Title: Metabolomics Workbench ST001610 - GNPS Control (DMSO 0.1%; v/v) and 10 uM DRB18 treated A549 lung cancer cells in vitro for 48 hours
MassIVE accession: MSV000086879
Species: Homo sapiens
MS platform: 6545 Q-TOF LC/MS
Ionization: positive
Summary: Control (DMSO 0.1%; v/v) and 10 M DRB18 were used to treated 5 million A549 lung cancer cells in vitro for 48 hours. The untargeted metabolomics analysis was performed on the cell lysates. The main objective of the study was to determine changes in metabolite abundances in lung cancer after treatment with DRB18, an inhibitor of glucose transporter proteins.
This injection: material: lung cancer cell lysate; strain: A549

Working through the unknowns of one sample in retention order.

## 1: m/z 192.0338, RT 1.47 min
146.0265 20.5 [C5H8NO2S+ loss of CH2O2] | 147.0297 5.5 | 158.0278 4.3 | 174.0944 1.2 | 192.0331 100.0 [C6H10NO4S+ (precursor)]
C6H10NO4S+; most likely C6H9NO4S as [M+H]+. No structure assigned. (p = 0.84).
Ranked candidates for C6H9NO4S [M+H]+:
  2-methyl-1,3-thiazolidine-2,4-dicarboxylic acid, CC1(C(=O)O)NC(C(=O)O)CS1: 33%
  not listed: 67%

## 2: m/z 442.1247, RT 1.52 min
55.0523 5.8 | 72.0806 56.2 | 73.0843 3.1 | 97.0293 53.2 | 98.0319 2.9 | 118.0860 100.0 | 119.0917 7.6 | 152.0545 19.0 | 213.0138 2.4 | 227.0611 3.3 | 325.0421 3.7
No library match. Formula: undetermined. Fragments with one fitting formula: 118.0860 C5H12NO2+, 72.0806 C4H10N+.

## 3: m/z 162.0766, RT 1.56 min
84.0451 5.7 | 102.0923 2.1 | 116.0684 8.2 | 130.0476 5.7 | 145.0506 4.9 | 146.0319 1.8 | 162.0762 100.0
Best ion formula, uncertain: C6H12NO4+. This scan alone may not settle the call.

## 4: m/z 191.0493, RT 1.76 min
76.0246 1.3 | 76.0399 1.9 [C2H6NO2+] | 88.0207 13.2 [C3H6NS+] | 88.0393 1.8 [C3H6NO2+] | 90.0167 3.0 | 129.0004 1.6 [C5H5O2S+ loss of CH6N2O] | 146.0276 14.8 [C5H8NO2S+ loss of CH3NO] | 147.0252 2.6 | 148.0237 1.5 | 155.0848 1.2 | 158.0289 2.1 | 174.0257 1.2 | 174.0532 1.3 | 175.0542 1.6 | 177.0423 4.2 | 191.0493 100.0 [C6H11N2O3S+ (precursor)]
C6H11N2O3S+; most likely C6H10N2O3S as [M+H]+. No structure assigned. Likely class: Carboxylic acids and derivatives. This scan alone may not settle the call. (p = 0.93).
Ranked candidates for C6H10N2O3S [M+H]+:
  2-[[(4R)-1,3-thiazolidine-4-carbonyl]amino]acetic acid, O=C(O)CNC(=O)C1CSCN1 (in silico): 17%
  not listed: 83%

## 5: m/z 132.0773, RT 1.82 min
55.0188 2.7 | 70.0290 8.6 [C3H4NO+ loss of CH6N2O] | 73.0372 4.2 | 74.0234 23.4 [C2H4NO2+ loss of C2H6N2] | 86.0548 4.4 | 86.0710 5.5 [C3H8N3+ loss of CH2O2] | 86.0967 3.0 | 87.0571 4.3 | 88.0379 7.7 | 90.0543 100.0 [C3H8NO2+ loss of CH2N2] | 90.9060 3.2 | 91.0587 5.5 | 115.0525 2.0 | 132.0772 21.1 [C4H10N3O2+ (precursor)]
C4H10N3O2+; most likely C4H9N3O2 as [M+H]+. No structure assigned. Likely class: Carboxylic acids and derivatives. This scan alone may not settle the call. (p = 0.92).
Ranked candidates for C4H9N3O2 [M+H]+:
  Creatine, CN(CC(=O)O)C(=N)N: 33%
  2-carbamimidamidopropanoic acid, CC(NC(=N)N)C(=O)O: 6%
  not listed: 61%

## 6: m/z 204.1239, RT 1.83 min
56.0470 2.4 | 57.0348 2.6 | 60.0803 35.6 [C3H10N+] | 69.0330 2.6 | 75.0226 3.9 | 84.0798 5.6 | 85.0288 100.0 [C4H5O2+] | 102.0550 7.1 [C4H8NO2+] | 109.0270 2.3 | 114.9969 12.5 | 132.0447 3.0 | 133.0090 2.5 | 143.1565 3.0 | 144.0986 7.6 | 145.0506 8.5 | 160.0451 2.9 | 161.0713 2.9 | 204.1222 12.4 [C9H18NO4+ (precursor)]
Best ion formula, uncertain: C9H18NO4+. Another ion of the same compound would help confirm this. (p = 0.90)

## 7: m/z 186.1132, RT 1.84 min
68.0575 2.8 | 70.0656 4.0 [C4H8N+] | 79.0520 4.9 | 84.0451 4.7 [C4H6NO+] | 84.0809 59.0 [C5H10N+] | 95.0485 7.0 [C6H7O+ loss of C3H9NO2] | 99.0011 3.0 | 112.9965 4.5 | 126.0907 57.4 [C7H12NO+ loss of C2H4O2] | 127.0917 4.0 | 130.0479 5.9 | 130.0858 3.3 [C6H12NO2+ loss of C3H4O] | 140.0758 4.2 | 141.0806 3.4 | 168.1015 20.1 [C9H14NO2+ loss of H2O] | 169.1050 12.4 | 170.0639 4.2 | 186.1125 100.0 [C9H16NO3+ (precursor)]
C9H16NO3+; most likely C9H15NO3 as [M+H]+. No structure assigned. (p = 0.79)

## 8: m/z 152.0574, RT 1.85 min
55.0298 1.4 | 65.0045 2.1 | 66.9839 2.6 | 70.0648 2.0 | 71.0467 2.5 | 80.0191 2.5 | 80.0471 3.3 | 95.0581 2.1 | 107.0481 2.0 | 109.0524 4.4 | 110.0343 28.3 [C4H4N3O+ loss of CH2N2] | 111.0358 1.7 | 112.0421 2.2 | 118.0430 1.0 | 127.0525 1.2 | 135.0299 48.1 [C5H3N4O+ loss of NH3] | 152.0569 100.0 [C5H6N5O+ (precursor)]
Composition C5H6N5O+; not identified further. This scan alone may not settle the call. (p = 0.98)

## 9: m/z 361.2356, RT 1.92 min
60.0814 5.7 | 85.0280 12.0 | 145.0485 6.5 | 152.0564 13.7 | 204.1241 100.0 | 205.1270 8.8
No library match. Formula: undetermined. Fragments with one fitting formula: 85.0280 C4H5O2+, 60.0814 C3H10N+.

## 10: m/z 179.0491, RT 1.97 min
76.0221 14.6 [C2H6NS+] | 77.0195 2.6 | 89.0728 0.7 | 116.0725 1.9 | 162.0216 26.3 [C5H8NO3S+ loss of NH3] | 163.0238 1.4 | 164.0135 1.2 | 179.0488 100.0 [C5H11N2O3S+ (precursor)]
[M+H]+ of C5H10N2O3S; probably Cys-gly, NC(CS)C(=O)NCC(=O)O or a near isomer. (p = 0.71).
Ranked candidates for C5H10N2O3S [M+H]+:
  Cys-gly, NC(CS)C(=O)NCC(=O)O: 28%
  not listed: 72%

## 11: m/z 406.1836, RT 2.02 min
60.0451 9.9 [C2H6NO+] | 70.0647 7.2 [C4H8N+] | 84.0419 7.6 | 97.0289 4.2 [C5H5O2+] | 98.0579 7.8 | 116.0702 50.1 [C5H10NO2+] | 126.0553 85.1 [C6H8NO2+] | 127.0368 3.8 | 127.0570 13.9 | 138.0532 14.8 | 144.0649 38.3 [C6H10NO3+] | 157.1037 4.4 | 168.0648 7.6 [C8H10NO3+] | 185.0930 10.1 [C8H13N2O3+] | 186.0756 24.9 [C8H12NO4+] | 187.0739 7.0 | 203.1037 100.0 | 204.0894 31.9 [C11H12N2O2+•]
C16H28N3O9+; most likely C16H27N3O9 as [M+H]+. No structure assigned. (p = 0.94).
Ranked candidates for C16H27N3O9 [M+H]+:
  CC(=O)NC1C(OCC(N)C(=O)N2CCCC2C(=O)O)OC(CO)C(O)C1O (in silico): 21%
  not listed: 79%

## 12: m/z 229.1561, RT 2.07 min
58.0651 4.3 [C3H8N+] | 60.0801 11.5 [C3H10N+] | 70.0661 14.7 [C4H8N+] | 71.0668 2.3 | 72.0807 1.2 [C4H10N+] | 76.0212 10.1 | 84.0498 1.3 | 86.9889 1.5 | 114.9671 1.7 | 124.0773 3.6 | 125.0818 1.8 | 142.0865 21.6 [C7H12NO2+ loss of C4H9NO] | 144.0637 3.0 | 159.0135 1.8 | 170.0822 3.4 | 171.0738 1.6 | 196.0622 1.1 | 229.1543 100.0 [C11H21N2O3+ (precursor)]
Best ion formula, uncertain: C11H21N2O3+. This scan alone may not settle the call. (p = 0.77)

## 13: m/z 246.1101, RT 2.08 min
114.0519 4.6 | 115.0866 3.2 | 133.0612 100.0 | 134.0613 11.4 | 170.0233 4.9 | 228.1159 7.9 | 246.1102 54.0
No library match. Ranked ion formulas (unconfirmed): C9H16N3O5+ 0.11.

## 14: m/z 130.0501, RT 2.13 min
56.0469 2.0 | 61.0103 1.6 | 69.0012 1.9 | 74.0249 1.3 | 84.0436 14.6 [C4H6NO+ loss of CH2O2] | 87.0276 1.3 | 87.0539 4.4 | 90.0535 0.6 | 111.0102 3.0 | 114.9963 2.5 | 115.0451 0.7 | 116.0352 2.6 [C4H6NO3+ loss of CH2] | 130.0500 100.0 [C5H8NO3+ (precursor)]
C5H8NO3+; most likely C5H7NO3 as [M+H]+. No structure assigned. Likely class: Carboxylic acids and derivatives. (p = 0.81)

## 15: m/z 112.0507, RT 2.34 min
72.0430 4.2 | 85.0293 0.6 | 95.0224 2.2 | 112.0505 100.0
Best ion formula, uncertain: C4H6N3O+. This scan alone may not settle the call.

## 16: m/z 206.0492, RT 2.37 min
56.0482 24.2 | 57.0322 16.9 | 58.9943 30.2 [C2H3S+] | 61.0074 12.0 | 72.0807 13.9 [C4H10N+] | 76.0221 16.8 [C2H6NS+] | 80.0496 37.0 [C5H6N+] | 84.0431 71.9 | 85.0282 54.5 [C4H5O2+] | 86.0043 14.5 | 86.9889 39.3 | 114.0387 30.6 | 114.0567 12.5 | 117.0002 16.1 [C4H5O2S+ loss of C3H7NO2] | 142.0327 100.0 [C6H8NOS+ loss of CH2O2 + H2O] | 160.0451 12.0 | 189.0217 14.9 [C7H9O4S+ loss of NH3] | 206.0507 26.4
C7H12NO4S+; most likely C7H11NO4S as [M+H]+. No structure assigned. Likely class: Carboxylic acids and derivatives. (p = 0.88).
Ranked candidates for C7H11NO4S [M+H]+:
  4-[[(1R)-1-carboxy-2-sulfanylethyl]amino]but-2-enoic acid, O=C(O)C=CCNC(CS)C(=O)O: 17%
  O=C(O)CCC1NC(C(=O)O)CS1 (in silico): 13%
  4-[(2R)-2-amino-2-carboxyethyl]sulfanylbut-2-enoic acid, NC(CSCC=CC(=O)O)C(=O)O: 4%
  not listed: 66%

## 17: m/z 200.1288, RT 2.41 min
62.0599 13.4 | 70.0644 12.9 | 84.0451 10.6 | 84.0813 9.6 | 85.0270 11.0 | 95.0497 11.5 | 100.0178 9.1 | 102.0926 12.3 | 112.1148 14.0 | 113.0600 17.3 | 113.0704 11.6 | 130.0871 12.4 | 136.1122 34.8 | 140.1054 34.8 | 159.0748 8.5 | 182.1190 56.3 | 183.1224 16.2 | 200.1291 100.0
Composition C10H18NO3+; not identified further.

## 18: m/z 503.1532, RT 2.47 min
84.0447 5.6 [C4H6NO+] | 123.0430 3.9 | 130.0485 4.1 | 136.0753 33.4 [C8H10NO+] | 137.0767 6.7 | 165.0549 64.9 [C9H9O3+] | 166.0572 5.6 | 174.0422 3.4 | 182.0820 100.0 [C9H12NO3+] | 183.0856 10.9 | 212.0550 6.4 [C9H10NO5+] | 222.0415 3.1 | 240.0525 11.1 [C13H8N2O3+•] | 258.0609 18.7 [C10H12NO7+] | 259.0635 3.3 | 276.0732 12.7 [C13H12N2O5+•] | 286.0564 4.1 [C11H12NO8+] | 304.0666 5.0 [C11H14NO9+]
Best ion formula, uncertain: C20H27N2O13+. (p = 0.58).
Ranked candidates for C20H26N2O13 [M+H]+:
  O=C(O)CCC(NC(=O)C(O)C(O)C(O)C(O)C(=O)O)C(=O)NC(Cc1ccc(O)cc1)C(=O)O (in silico): 13%
  not listed: 87%

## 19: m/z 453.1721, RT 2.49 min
69.0676 4.0 | 84.0446 16.7 [C4H6NO+] | 86.0961 66.9 [C5H12N+] | 102.0551 5.6 [C4H8NO2+] | 130.0493 21.3 [C5H8NO3+] | 132.1027 100.0 [C6H14NO2+] | 133.1051 14.2 | 156.0295 4.8 [C6H6NO4+] | 174.0403 6.6 [C6H8NO5+] | 194.0472 13.3 | 212.0576 18.2 [C12H8N2O2+•] | 222.0379 8.7 | 240.0507 23.4 [C10H10NO6+] | 258.0616 48.0 [C10H12NO7+] | 276.0739 11.3 | 277.0734 5.1 | 286.0551 10.4 | 304.0662 14.0 [C11H14NO9+]
Best ion formula, uncertain: C17H29N2O12+. Likely class: Carboxylic acids and derivatives. (p = 0.70)

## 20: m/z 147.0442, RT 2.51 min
65.0355 2.0 | 74.0593 2.5 | 84.0421 9.0 | 86.9891 2.2 | 87.9973 4.9 | 91.0546 52.1 [C7H7+ loss of C2O2] | 103.0524 16.6 | 119.0500 100.0 [C8H7O+ loss of CO] | 147.0479 2.6
Composition C9H7O2+; not identified further. This scan alone may not settle the call. (p = 0.91)

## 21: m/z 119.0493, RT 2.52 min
91.0542 6.6 [C7H7+ loss of CO] | 102.0132 1.0 | 119.0489 100.0 [C8H7O+ (precursor)]
C8H7O+; most likely C8H6O as [M+H]+. No structure assigned. This scan alone may not settle the call. (p = 0.72)

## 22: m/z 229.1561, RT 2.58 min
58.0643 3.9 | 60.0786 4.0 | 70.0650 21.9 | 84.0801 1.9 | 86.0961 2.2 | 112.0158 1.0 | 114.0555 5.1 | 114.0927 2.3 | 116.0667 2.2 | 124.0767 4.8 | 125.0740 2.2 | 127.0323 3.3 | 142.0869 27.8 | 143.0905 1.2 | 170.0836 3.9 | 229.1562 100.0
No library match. Ranked ion formulas (unconfirmed): C11H21N2O3+ 0.48. Fragments with one fitting formula: 142.0869 C7H12NO2+, 114.0555 C5H8NO2+, 86.0961 C5H12N+, 70.0650 C4H8N+.

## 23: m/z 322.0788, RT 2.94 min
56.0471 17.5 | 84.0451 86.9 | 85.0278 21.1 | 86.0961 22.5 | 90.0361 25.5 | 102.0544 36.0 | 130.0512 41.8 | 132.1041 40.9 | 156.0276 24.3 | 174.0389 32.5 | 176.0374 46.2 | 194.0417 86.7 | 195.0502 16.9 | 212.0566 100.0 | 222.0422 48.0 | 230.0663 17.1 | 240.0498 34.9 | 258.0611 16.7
C11H16NO10+; most likely C11H15NO10 as [M+H]+. No structure assigned.

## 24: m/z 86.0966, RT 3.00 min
50.9967 1.7 | 56.0467 7.2 | 57.0580 17.1 | 58.0656 10.0 [C3H8N+ loss of C2H4] | 58.9937 8.3 | 59.0471 3.8 | 60.9857 10.5 | 61.0074 4.9 | 69.0414 1.2 | 69.0699 53.2 [C5H9+ loss of NH3] | 70.0707 9.5 | 71.0732 4.8 | 86.0964 100.0 [C5H12N+ (precursor)]
C5H12N+; most likely C5H11N as [M+H]+. No structure assigned. This scan alone may not settle the call. (p = 0.76).
Ranked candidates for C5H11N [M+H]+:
  pentan-2-imine, CCCC(C)=N: 18%
  not listed: 82%

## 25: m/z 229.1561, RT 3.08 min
58.0637 5.4 | 59.0711 2.6 | 60.0800 7.5 [C3H10N+] | 69.0503 1.1 | 70.0653 14.7 [C4H8N+] | 71.0691 1.3 | 86.0940 1.0 | 97.0303 0.5 | 98.0567 0.8 | 114.0541 1.8 [C5H8NO2+] | 116.0704 2.0 [C5H10NO2+] | 124.0742 3.1 | 125.0804 0.7 | 142.0864 22.2 [C7H12NO2+ loss of C4H9NO] | 143.0924 1.7 | 159.0268 0.8 | 170.0786 1.2 | 229.1561 100.0 [C11H21N2O3+ (precursor)]
Best ion formula, uncertain: C11H21N2O3+. This spectrum alone may not be enough to confirm it. (p = 0.84).
Ranked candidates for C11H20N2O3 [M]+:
  Tmap, CC(C(=O)N1CCCC1C(=O)[O-])[N+](C)(C)C: 49%
  not listed: 51%
